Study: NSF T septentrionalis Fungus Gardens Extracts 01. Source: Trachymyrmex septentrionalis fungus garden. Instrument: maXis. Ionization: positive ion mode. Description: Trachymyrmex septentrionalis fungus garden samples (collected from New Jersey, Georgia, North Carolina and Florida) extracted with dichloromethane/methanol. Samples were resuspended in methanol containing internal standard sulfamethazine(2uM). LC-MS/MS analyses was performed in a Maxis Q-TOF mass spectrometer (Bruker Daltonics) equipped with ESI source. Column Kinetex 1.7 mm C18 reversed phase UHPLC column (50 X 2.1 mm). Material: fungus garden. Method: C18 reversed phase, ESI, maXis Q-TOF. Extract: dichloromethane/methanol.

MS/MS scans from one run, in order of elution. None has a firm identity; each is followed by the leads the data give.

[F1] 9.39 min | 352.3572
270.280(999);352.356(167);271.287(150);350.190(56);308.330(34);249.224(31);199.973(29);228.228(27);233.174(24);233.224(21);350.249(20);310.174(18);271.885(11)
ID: Best ion formula, uncertain: C23H46NO+. This scan alone may not settle the call.

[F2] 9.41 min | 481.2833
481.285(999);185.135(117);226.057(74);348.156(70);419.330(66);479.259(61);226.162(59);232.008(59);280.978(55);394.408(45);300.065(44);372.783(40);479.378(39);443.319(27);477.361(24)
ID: Best ion formula, uncertain: C28H43NaO3P+. This ion alone may not settle the call.

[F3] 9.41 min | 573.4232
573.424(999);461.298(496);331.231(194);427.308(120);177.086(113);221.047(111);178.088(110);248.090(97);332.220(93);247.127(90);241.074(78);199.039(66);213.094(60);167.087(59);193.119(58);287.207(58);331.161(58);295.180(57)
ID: Best ion formula, uncertain: C32H58N2NaO5+. This ion alone may not settle the call.
Annotated peaks: m/z 177.086 C6H13N2O4+; m/z 193.119 C7H17N2O4+; m/z 199.039 C12H7O3+; m/z 247.127 C10H19N2O5+; m/z 248.090 C11H15NNaO4+; m/z 295.180 C19H23N2O+; m/z 461.298 C24H42N2NaO5+; m/z 573.424 precursor

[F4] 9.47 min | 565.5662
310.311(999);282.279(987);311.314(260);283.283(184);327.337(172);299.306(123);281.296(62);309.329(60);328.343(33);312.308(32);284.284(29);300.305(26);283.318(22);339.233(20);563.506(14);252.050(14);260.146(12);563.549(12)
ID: [M+H]+ of C36H72N2O2; probably N-[2-(hexadecanoylamino)ethyl]octadecanamide, CCCCCCCCCCCCCCCCCC(=O)NCCNC(=O)CCCCCCCCCCCCCCC or a near isomer. This scan alone may not settle the call.
Annotated peaks: m/z 282.279 C18H36NO+; m/z 299.306 C18H39N2O+; m/z 310.311 C20H40NO+; m/z 327.337 C20H43N2O+
Ranked candidates for C36H72N2O2 [M+H]+: 74% N-[2-(hexadecanoylamino)ethyl]octadecanamide, CCCCCCCCCCCCCCCCCC(=O)NCCNC(=O)CCCCCCCCCCCCCCC; 26% not listed

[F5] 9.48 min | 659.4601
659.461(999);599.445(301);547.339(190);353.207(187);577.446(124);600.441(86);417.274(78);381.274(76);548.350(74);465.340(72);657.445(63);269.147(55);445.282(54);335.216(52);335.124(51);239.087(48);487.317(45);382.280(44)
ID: C36H64N2NaO7+; most likely C36H64N2O7 as [M+Na]+. No structure assigned. This scan alone may not settle the call.
Annotated peaks: m/z 239.087 C7H15N2O7+; m/z 269.147 C11H22N2NaO4+; m/z 335.216 C15H31N2O6+; m/z 382.280 C18H40NO7+; m/z 417.274 C24H37N2O4+; m/z 659.461 precursor

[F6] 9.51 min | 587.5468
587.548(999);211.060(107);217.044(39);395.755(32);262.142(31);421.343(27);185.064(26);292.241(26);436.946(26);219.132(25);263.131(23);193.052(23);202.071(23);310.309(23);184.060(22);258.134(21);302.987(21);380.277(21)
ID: Ion formula C36H72N2NaO2+; adduct and structure open. This ion alone may not settle the call.

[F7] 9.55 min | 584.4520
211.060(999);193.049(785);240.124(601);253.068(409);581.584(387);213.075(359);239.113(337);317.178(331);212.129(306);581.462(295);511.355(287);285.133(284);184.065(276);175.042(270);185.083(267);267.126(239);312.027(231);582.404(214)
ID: Best ion formula, uncertain: C33H62NO7+.
Annotated peaks: m/z 185.083 C12H11NO+•; m/z 193.049 C10H9O4+; m/z 211.060 C10H11O5+; m/z 212.129 C11H18NO3+; m/z 213.075 C10H13O5+; m/z 239.113 C9H19O7+; m/z 240.124 C12H18NO4+; m/z 285.133 C14H21O6+

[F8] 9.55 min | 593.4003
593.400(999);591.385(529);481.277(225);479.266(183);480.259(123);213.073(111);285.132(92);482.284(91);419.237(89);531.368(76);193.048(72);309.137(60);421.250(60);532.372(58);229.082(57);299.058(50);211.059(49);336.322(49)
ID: Best ion formula, uncertain: C32H58NaO8+. This scan alone may not settle the call.
